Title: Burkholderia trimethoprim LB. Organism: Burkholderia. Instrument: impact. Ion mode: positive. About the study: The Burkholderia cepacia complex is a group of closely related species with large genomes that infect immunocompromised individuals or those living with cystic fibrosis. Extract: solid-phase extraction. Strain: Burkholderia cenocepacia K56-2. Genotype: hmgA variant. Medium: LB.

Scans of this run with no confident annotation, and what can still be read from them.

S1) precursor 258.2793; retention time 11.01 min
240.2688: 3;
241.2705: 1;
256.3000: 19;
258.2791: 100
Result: C16H36NO+; most likely C16H35NO as [M+H]+. No structure assigned.

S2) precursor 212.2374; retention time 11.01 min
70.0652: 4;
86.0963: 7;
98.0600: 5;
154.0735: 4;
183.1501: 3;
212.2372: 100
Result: Composition C14H30N+; not identified further.

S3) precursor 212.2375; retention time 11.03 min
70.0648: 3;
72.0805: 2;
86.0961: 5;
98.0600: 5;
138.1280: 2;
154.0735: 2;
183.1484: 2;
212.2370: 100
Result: Composition C14H30N+; not identified further.

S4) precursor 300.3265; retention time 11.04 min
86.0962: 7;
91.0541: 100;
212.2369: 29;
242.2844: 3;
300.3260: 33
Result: Composition C19H42NO+; not identified further.

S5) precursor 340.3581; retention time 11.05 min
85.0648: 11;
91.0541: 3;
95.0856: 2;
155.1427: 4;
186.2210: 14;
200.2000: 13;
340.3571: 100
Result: C22H46NO+; most likely C22H46NO as [M]+. No structure assigned. (p = 0.89).
Ranked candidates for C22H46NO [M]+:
  CCCCCCCCCC[N+](C)(C)CCCCCCCCC(C)=O (in silico), p=0.19
  not listed, p=0.81
Peaks:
  340.3571: C22H46NO+ precursor
  200.2000: C12H26NO+ (C10H20 lost)
  186.2210: C12H28N+ (C10H18O lost)
  155.1427: C10H19O+ (C12H27N lost)
  95.0856: C7H11+
  85.0648: C5H9O+

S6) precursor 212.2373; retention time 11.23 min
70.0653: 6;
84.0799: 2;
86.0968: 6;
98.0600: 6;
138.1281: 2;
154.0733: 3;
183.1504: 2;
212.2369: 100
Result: Composition C14H30N+; not identified further.

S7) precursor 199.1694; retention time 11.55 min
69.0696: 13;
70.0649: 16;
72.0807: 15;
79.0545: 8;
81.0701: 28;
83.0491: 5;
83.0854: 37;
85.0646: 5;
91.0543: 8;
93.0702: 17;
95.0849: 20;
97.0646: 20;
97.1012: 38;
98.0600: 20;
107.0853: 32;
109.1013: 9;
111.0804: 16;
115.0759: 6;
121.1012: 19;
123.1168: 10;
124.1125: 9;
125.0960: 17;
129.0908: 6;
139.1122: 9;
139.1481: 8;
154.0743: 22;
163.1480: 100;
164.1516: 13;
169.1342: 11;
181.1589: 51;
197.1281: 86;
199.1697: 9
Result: Losses from the precursor: H2O to 181.1589, 2 H2O to 163.1480. Small ions: 139.1481 C10H19+, 139.1122 C9H15O+, 129.0908 C7H13O2+, 125.0960 C8H13O+, 124.1125 C8H14N+, 123.1168 C9H15+, 111.0804 C7H11O+, 109.1013 C8H13+, 97.1012 C7H13+, 97.0646 C6H9O+, 83.0854 C6H11+, 81.0701 C6H9+, 69.0696 C5H9+.

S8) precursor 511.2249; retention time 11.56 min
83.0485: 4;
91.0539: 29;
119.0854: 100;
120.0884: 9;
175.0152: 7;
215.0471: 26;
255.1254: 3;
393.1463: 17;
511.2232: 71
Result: Best ion formula, uncertain: C29H36O6P+. A better scan would help confirm this. (p = 0.76).
Peaks:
  511.2232: C29H36O6P+ precursor
  393.1463: C20H26O6P+ (C9H10 lost)
  215.0471: C9H12O4P+
  175.0152: C6H8O4P+
  119.0854: C9H11+
  91.0539: C7H7+

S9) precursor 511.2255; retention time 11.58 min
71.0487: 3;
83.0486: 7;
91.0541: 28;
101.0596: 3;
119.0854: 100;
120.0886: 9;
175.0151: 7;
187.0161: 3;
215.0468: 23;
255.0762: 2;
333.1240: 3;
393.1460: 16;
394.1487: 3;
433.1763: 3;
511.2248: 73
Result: Best ion formula, uncertain: C29H36O6P+. (p = 0.78).
Ranked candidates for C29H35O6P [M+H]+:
  CC(C)(c1ccccc1)c1ccc(OP2(=O)OCC(CO)(CO)CO2)c(C(C)(C)c2ccccc2)c1 (in silico), p=0.10
  not listed, p=0.90
Peaks:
  511.2248: C29H36O6P+ precursor
  393.1460: C20H26O6P+ (C9H10 lost)
  215.0468: C9H12O4P+
  175.0151: C6H8O4P+
  119.0854: C9H11+
  91.0541: C7H7+
  83.0486: C5H7O+

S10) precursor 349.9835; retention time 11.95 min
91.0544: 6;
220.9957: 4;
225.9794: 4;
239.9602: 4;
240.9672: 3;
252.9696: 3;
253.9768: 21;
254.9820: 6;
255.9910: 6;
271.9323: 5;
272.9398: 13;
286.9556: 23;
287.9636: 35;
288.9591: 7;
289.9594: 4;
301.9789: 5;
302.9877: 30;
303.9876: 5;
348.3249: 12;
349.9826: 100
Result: Reads as inorganic or metal-containing ion. (p = 0.80)

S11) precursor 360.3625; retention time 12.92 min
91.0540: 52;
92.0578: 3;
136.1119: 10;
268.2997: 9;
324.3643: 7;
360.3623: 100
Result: Tentatively Cetalkonium, CCCCCCCCCCCCCCCC[N+](C)(C)Cc1ccccc1 or a related isomer (C25H46N, [M]+). Class: Benzene and substituted derivatives. (p = 0.66).
Ranked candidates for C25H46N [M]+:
  Cetalkonium, CCCCCCCCCCCCCCCC[N+](C)(C)Cc1ccccc1, p=0.66
  benzyl-hexadecan-2-yl-dimethylazanium, CCCCCCCCCCCCCCC(C)[N+](C)(C)Cc1ccccc1, p=0.05
  not listed, p=0.29
Peaks:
  360.3623: C25H46N+ precursor
  268.2997: C18H38N+ (C7H8 lost)
  136.1119: C9H14N+
  91.0540: C7H7+

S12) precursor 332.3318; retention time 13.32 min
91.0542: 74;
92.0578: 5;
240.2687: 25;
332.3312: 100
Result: Likely Benzyl-dimethyl-tetradecylammonium, CCCCCCCCCCCCCC[N+](C)(C)Cc1ccccc1 or a close isomer (C23H42N, [M]+). Class: Benzene and substituted derivatives. (p = 0.80).
Ranked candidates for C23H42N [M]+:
  Benzyl-dimethyl-tetradecylammonium, CCCCCCCCCCCCCC[N+](C)(C)Cc1ccccc1, p=0.80
  not listed, p=0.20
Peaks:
  332.3312: C23H42N+ precursor
  240.2687: C16H34N+ (C7H8 lost)
  91.0542: C7H7+

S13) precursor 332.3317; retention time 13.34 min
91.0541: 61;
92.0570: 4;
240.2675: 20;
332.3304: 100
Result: Tentatively Benzyl-dimethyl-tetradecylammonium, CCCCCCCCCCCCCC[N+](C)(C)Cc1ccccc1 or a related isomer (C23H42N, [M]+). (p = 0.60).
Ranked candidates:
  Benzyl-dimethyl-tetradecylammonium, CCCCCCCCCCCCCC[N+](C)(C)Cc1ccccc1 as [M]+, p=0.60
  Piptamine(antibiotic), CCCCCCCCCCCCCCCN(C)Cc1ccccc1 as [M+H]+, p=0.05
  N-benzylhexadecan-1-amine, CCCCCCCCCCCCCCCCNCc1ccccc1 as [M+H]+, p=0.03
  not listed, p=0.32
Peaks:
  332.3304: C23H42N+ precursor
  240.2675: C16H34N+ (C7H8 lost)
  91.0541: C7H7+

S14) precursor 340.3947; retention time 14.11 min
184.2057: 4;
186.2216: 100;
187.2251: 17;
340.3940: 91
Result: Composition C23H50N+; not identified further. A better scan would help confirm this. (p = 0.97).
Ranked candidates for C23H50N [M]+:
  decyl-dimethyl-undecylazanium, CCCCCCCCCCC[N+](C)(C)CCCCCCCCCC, p=0.30
  decyl-dimethyl-undecan-2-ylazanium, CCCCCCCCCC[N+](C)(C)C(C)CCCCCCCCC, p=0.03
  not listed, p=0.67
Peaks:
  340.3940: C23H50N+ precursor
  186.2216: C12H28N+ (C11H22 lost)

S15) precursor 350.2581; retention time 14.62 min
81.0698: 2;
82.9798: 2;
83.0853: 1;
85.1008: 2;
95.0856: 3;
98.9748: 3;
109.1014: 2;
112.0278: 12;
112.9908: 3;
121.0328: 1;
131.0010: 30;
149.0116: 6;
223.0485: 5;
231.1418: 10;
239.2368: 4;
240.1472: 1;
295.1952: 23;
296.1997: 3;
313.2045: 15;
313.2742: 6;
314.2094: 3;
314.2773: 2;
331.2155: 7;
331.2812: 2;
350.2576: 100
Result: Small ions: 109.1014 C8H13+, 95.0856 C7H11+, 85.1008 C6H13+, 83.0853 C6H11+, 81.0698 C6H9+.

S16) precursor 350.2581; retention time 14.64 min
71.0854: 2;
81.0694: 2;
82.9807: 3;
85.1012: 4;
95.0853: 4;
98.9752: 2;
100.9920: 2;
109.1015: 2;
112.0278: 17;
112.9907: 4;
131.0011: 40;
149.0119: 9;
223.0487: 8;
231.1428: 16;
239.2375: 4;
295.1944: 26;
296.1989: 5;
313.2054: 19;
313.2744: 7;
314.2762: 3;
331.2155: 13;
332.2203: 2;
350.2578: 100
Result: Small ions: 109.1015 C8H13+, 95.0853 C7H11+, 85.1012 C6H13+.
